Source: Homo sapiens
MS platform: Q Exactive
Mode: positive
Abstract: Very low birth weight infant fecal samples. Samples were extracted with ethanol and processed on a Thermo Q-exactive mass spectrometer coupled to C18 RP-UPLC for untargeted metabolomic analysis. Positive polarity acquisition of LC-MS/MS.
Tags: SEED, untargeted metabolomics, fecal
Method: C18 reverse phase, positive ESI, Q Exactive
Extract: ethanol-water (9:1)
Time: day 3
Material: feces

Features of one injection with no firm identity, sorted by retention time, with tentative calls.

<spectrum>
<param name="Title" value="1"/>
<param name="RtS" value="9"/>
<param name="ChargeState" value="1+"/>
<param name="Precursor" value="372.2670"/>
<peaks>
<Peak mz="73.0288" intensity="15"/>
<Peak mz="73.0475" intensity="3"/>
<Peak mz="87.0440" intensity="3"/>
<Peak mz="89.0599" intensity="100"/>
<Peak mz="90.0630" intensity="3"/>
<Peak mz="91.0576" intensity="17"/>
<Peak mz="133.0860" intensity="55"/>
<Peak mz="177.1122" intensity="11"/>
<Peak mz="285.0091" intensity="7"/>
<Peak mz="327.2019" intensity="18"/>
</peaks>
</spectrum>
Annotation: Small ions: 89.0599 C4H9O2+, 73.0288 C3H5O2+.

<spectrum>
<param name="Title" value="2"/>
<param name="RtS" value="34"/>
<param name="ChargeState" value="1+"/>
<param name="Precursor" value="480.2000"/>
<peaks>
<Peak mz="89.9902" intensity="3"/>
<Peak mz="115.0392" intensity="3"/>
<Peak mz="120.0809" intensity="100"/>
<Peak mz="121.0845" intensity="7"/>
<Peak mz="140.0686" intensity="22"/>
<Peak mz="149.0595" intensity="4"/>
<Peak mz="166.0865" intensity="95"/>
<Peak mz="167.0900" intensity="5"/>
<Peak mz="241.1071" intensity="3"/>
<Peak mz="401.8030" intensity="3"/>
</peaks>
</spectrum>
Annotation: Small ions: 120.0809 C8H10N+.

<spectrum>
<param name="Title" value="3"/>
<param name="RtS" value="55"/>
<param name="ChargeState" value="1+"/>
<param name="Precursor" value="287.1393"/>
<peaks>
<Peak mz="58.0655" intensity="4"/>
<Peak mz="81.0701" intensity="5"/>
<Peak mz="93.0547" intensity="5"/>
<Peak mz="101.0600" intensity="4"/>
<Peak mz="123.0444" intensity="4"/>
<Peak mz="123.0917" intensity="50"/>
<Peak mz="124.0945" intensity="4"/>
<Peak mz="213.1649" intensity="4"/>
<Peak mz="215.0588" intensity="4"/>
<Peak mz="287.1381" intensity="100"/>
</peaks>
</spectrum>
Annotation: Tentative composition C16H19N2O3+.
Assigned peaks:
- 58.0655 C3H8N+
- 81.0701 C6H9+
- 93.0547 C3H9O3+
- 101.0600 C5H9O2+
- 123.0444 C7H7O2+
- 123.0917 C7H11N2+
- 287.1381 C16H19N2O3+ precursor

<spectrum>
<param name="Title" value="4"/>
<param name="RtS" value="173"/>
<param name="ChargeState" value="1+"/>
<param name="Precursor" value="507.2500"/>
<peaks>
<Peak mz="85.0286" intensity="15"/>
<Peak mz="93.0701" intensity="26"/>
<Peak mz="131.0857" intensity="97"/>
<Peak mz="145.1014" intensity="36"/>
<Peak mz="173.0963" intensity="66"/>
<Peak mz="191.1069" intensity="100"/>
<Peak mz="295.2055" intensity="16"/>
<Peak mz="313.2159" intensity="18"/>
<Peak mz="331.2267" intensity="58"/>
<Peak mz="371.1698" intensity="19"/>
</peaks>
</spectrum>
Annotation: Tentative formulas, best first: C29H35N2O6+ 0.10. Small ions: 145.1014 C11H13+, 131.0857 C10H11+, 93.0701 C7H9+, 85.0286 C4H5O2+.

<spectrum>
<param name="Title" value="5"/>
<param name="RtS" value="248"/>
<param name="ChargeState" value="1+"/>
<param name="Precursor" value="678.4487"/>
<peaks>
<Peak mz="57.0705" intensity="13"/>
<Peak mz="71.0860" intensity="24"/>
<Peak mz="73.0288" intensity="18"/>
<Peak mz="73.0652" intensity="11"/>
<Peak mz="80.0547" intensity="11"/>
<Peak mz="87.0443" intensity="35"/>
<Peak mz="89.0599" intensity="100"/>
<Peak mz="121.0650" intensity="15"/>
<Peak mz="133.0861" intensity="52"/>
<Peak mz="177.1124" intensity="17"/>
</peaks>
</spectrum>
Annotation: Small ions: 89.0599 C4H9O2+, 87.0443 C4H7O2+, 73.0652 C4H9O+, 73.0288 C3H5O2+, 71.0860 C5H11+, 57.0705 C4H9+.

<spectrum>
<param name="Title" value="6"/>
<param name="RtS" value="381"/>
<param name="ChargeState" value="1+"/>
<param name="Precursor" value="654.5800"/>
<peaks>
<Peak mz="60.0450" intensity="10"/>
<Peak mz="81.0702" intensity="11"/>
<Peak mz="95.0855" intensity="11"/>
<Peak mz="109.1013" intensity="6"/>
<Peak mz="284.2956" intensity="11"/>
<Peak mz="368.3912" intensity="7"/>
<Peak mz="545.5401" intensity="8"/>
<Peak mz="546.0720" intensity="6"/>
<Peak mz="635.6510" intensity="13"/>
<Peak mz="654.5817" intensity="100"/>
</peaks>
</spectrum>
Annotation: Tentative composition C36H78NO8+. The selected precursor is its M+2 isotope peak.

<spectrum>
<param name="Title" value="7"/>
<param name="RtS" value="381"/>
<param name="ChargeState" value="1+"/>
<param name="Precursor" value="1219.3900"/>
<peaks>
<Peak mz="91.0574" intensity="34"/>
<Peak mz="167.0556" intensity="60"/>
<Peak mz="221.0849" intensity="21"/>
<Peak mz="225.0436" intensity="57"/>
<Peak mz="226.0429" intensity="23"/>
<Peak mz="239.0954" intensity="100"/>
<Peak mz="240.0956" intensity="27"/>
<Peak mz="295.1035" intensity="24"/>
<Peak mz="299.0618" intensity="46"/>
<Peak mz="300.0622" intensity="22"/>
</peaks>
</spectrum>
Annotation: Reads as siloxane background ion.

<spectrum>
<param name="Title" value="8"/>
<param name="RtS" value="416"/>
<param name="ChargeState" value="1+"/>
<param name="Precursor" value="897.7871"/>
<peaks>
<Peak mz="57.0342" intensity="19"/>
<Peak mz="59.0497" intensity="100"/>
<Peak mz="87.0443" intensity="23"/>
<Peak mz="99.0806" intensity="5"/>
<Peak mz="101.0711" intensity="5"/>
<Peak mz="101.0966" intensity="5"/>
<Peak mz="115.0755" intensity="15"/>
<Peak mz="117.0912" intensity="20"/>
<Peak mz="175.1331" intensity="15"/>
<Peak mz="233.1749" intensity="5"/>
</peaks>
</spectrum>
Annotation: Small ions: 101.0966 C6H13O+, 101.0711 C4H9N2O+, 87.0443 C4H7O2+, 59.0497 C3H7O+, 57.0342 C3H5O+.
